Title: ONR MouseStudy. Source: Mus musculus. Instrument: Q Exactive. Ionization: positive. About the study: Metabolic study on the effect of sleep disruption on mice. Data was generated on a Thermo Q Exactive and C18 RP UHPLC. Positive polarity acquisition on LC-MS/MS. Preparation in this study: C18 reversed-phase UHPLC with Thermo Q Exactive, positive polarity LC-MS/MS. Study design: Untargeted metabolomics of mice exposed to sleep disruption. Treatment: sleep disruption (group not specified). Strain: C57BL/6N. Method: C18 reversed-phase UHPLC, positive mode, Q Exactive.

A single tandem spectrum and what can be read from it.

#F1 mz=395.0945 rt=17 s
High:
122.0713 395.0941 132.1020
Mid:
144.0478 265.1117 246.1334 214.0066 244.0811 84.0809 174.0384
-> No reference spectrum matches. No confident formula. Low-mass fragments fit 84.0809 C5H10N+.
